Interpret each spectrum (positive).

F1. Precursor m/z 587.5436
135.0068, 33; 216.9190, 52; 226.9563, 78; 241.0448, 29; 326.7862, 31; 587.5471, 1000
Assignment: Reads as inorganic or metal-containing ion. A better scan would help confirm this. Retention 636 s.

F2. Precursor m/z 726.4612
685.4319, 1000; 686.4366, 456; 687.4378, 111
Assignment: Tentative composition C32H74NO12P2+. Another ion of the same compound would help confirm this. Retention 589 s.

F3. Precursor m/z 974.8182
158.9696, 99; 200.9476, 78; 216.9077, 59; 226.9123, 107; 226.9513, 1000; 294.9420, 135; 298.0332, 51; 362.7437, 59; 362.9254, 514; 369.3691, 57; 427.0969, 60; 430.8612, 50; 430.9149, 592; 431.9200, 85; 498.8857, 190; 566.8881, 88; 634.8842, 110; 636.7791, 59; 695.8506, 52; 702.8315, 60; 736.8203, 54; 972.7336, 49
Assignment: Tentative composition C63H108NO6+. A better scan would help confirm this. Some main peaks are unassigned, so the spectrum may be mixed. Retention 641 s.

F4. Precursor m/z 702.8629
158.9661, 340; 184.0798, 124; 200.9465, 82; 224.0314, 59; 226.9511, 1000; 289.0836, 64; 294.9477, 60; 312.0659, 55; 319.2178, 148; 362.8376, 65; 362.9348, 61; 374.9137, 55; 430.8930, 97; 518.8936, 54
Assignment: Probably not a sample metabolite as such: salt cluster ion, C7H14O21P2Na9+. A better scan would help confirm this. Retention 567 s.

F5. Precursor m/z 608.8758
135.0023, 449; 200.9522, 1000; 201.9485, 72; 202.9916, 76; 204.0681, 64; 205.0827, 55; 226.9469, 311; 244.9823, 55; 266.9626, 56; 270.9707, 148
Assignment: Reads as inorganic or metal-containing ion. Retention 625 s.

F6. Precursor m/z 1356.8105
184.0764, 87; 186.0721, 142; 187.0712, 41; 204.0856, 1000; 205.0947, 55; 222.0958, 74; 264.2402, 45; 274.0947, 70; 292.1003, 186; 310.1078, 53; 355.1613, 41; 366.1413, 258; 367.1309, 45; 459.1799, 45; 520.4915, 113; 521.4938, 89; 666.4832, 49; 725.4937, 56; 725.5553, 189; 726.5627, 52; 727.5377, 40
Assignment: C65H118N3O26+; most likely C65H117N3O26 as [M+H]+. No structure assigned. A better scan would help confirm this. Retention 457 s.
Annotated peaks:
  m/z 184.0764 C12H10NO+
  m/z 186.0721 C3H12N3O6+
  m/z 187.0712 C7H11N2O4+
  m/z 204.0856 C8H14NO5+
  m/z 222.0958 C8H16NO6+
  m/z 310.1078 C18H16NO4+
Ranked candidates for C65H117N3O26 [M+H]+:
  17% GM2 d18:0/16:1, CCCCCCC=CCCCCCCCC(=O)NC(COC1OC(CO)C(OC2OC(CO)C(OC3OC(CO)C(O)C(O)C3NC(C)=O)C(OC3(C(=O)O)CC(O)C(NC(C)=O)C(C(O)C(O)CO)O3)C2O)C(O)C1O)C(O)CCCCCCCCCCCCCCC
  15% GM2 d18:1/16:0, CCCCCCCCCCCCCC=CC(O)C(COC1OC(CO)C(OC2OC(CO)C(OC3OC(CO)C(O)C(O)C3NC(C)=O)C(OC3(C(=O)O)CC(O)C(NC(C)=O)C(C(O)C(O)CO)O3)C2O)C(O)C1O)NC(=O)CCCCCCCCCCCCCCC
  6% GM2 d20:0/14:1, CCCCC=CCCCCCCCC(=O)NC(COC1OC(CO)C(OC2OC(CO)C(OC3OC(CO)C(O)C(O)C3NC(C)=O)C(OC3(C(=O)O)CC(O)C(NC(C)=O)C(C(O)C(O)CO)O3)C2O)C(O)C1O)C(O)CCCCCCCCCCCCCCCCC
  3% CCCCCCCCCCCCCC=CC(O)C(COC1OC(CO)C(OC2OC(CO)C(OC3OC(COC4(C(=O)O)CC(O)C(NC(C)=O)C(C(O)C(O)CO)O4)C(O)C(O)C3NC(C)=O)C(O)C2O)C(O)C1O)NC(=O)CCCCCCCCCCCCCCC
  59% not listed

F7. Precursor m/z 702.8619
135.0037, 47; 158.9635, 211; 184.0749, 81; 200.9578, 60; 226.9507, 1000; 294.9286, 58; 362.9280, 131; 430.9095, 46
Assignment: Probably not a sample metabolite as such: salt cluster ion, C7H14O21P2Na9+. Retention 576 s.

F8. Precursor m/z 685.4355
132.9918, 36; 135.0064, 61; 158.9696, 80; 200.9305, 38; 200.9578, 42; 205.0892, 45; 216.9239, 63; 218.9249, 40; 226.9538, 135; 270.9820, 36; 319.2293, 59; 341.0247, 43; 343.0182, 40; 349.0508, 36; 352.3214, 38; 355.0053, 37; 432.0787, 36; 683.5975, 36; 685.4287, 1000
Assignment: Reads as siloxane background ion. A better scan would help confirm this. Retention 619 s.

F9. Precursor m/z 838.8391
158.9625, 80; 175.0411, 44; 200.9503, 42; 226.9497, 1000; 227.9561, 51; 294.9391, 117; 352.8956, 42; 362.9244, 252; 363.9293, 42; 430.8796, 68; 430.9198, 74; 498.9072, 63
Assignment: Probably not a sample metabolite as such: salt cluster ion, C12H8O20F6Na11+. Retention 601 s.

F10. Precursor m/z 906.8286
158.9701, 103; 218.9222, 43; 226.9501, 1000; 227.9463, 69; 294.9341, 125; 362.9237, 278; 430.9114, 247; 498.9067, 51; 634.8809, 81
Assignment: Probably not a sample metabolite as such: salt cluster ion, C13H13O26Na14+. Retention 605 s.

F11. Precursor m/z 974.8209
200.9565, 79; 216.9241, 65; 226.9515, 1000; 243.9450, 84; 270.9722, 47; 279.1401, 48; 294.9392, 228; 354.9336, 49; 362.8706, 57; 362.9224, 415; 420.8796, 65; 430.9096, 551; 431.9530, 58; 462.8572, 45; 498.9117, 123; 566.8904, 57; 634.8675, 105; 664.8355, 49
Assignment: Tentative composition C63H108NO6+. A better scan would help confirm this. Some main peaks are unassigned, so the spectrum may be mixed. Retention 626 s.

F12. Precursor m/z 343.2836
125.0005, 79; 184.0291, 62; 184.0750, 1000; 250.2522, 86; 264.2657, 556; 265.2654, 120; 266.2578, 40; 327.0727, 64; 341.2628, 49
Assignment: Ranked ion formulas (unconfirmed): C21H35N4+ (62% of fragment height). Retention 407 s.

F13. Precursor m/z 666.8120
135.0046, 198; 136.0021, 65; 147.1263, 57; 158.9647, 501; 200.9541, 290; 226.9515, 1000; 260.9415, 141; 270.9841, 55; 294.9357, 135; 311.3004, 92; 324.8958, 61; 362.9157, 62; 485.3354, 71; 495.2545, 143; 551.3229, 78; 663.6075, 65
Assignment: Reads as inorganic or metal-containing ion. Retention 597 s.

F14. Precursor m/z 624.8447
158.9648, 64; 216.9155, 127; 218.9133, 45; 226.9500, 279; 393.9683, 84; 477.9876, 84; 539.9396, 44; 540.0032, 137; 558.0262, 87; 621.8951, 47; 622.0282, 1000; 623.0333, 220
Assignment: Reads as inorganic or metal-containing ion. A better scan would help confirm this. Retention 579 s.

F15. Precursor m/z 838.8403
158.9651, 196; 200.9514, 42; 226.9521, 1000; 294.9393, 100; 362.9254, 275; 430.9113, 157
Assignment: Probably not a sample metabolite as such: salt cluster ion, C12H8O20F6Na11+. Retention 633 s.

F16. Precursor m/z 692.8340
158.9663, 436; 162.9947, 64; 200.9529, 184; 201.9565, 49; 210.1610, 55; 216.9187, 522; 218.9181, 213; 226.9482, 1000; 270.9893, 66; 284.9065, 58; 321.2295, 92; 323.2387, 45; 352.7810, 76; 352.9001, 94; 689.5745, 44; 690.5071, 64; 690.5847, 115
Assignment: Reads as inorganic or metal-containing ion. Retention 577 s.

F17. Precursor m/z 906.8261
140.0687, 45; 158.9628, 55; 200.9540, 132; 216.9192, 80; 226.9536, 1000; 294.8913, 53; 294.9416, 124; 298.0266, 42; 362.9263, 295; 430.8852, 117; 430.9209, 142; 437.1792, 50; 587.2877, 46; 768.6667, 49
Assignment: Probably not a sample metabolite as such: salt cluster ion, C13H13O26Na14+. Retention 585 s.

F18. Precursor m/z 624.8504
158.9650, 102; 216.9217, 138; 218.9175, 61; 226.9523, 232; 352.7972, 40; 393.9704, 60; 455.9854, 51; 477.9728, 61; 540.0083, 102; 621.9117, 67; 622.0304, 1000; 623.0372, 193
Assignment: Reads as inorganic or metal-containing ion. A better scan would help confirm this. Retention 574 s.

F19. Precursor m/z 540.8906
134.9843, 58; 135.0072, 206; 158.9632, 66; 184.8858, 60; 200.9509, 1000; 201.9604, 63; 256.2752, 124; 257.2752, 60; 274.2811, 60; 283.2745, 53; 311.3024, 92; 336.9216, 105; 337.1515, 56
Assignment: Reads as inorganic or metal-containing ion. Retention 555 s.

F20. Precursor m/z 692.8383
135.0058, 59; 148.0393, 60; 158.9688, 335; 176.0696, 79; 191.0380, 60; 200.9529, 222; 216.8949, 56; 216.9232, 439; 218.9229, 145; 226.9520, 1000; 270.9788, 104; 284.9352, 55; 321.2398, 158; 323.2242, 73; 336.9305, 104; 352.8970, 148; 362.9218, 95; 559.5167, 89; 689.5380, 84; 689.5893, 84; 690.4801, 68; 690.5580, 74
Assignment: Reads as inorganic or metal-containing ion. Retention 593 s.

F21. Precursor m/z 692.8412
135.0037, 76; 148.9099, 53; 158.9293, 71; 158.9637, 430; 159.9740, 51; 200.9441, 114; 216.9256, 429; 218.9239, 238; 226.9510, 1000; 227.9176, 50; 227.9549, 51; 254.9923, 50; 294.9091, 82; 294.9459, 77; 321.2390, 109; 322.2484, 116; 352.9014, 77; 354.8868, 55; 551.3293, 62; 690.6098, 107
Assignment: Reads as inorganic or metal-containing ion. Retention 598 s.

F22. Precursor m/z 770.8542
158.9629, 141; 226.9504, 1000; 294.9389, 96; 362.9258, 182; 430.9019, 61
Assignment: Probably not a sample metabolite as such: salt cluster ion, C11H7O18F6Na10+. Retention 633 s.

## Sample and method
Mass spectrometer: maXis
Method: positive mode LC-MS/MS, maXis
Run type: blank
Title: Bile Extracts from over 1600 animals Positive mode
Keywords: Bile Acids, Animals, Bile Salts
MassIVE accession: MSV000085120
